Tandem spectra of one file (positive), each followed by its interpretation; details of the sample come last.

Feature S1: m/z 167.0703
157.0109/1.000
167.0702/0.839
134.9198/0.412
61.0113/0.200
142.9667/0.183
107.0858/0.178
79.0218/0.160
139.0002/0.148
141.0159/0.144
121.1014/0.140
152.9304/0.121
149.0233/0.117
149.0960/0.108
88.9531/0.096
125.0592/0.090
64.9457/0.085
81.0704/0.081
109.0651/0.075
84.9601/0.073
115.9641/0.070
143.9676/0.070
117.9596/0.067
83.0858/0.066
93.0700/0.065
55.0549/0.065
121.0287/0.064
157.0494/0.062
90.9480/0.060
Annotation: Low-mass fragments fit 109.0651 C7H9O+, 107.0858 C8H11+, 93.0700 C7H9+, 81.0704 C6H9+, 55.0549 C4H7+. RT = 2.1 min

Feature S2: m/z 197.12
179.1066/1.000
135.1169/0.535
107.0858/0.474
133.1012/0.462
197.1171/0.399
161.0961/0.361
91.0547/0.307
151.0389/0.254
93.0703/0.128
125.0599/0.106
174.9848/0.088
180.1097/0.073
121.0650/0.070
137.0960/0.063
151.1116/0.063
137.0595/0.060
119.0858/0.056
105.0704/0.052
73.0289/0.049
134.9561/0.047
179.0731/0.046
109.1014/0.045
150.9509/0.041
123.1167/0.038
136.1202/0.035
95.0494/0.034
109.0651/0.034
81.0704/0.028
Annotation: Not annotated. RT = 2.1 min

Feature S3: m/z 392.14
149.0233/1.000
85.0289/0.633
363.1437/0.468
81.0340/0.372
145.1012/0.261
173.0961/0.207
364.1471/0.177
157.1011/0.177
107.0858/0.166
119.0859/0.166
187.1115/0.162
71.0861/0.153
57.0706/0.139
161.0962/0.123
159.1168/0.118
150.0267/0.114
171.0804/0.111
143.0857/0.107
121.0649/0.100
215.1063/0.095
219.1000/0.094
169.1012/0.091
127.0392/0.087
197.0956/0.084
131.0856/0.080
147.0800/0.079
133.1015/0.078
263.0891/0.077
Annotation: Low-mass fragments fit 169.1012 C13H13+, 159.1168 C12H15+, 157.1011 C12H13+, 145.1012 C11H13+, 143.0857 C11H11+, 133.1015 C10H13+, 131.0856 C10H11+, 127.0392 C6H7O3+, 121.0649 C8H9O+, 119.0859 C9H11+, 107.0858 C8H11+, 85.0289 C4H5O2+, 81.0340 C5H5O+, 71.0861 C5H11+. RT = 2.1 min

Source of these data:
Organism: Euphorbiaceae
Mass spectrometer: Q-Exactive Plus
Preparation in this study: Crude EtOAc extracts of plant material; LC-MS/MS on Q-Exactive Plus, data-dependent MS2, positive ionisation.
This injection: extract: ethyl acetate; setting: New Caledonia; material: plant crude extract; method: Q-Exactive Plus, ddMS2, positive mode
Title: New Caledonian Euphorbiaceae part2
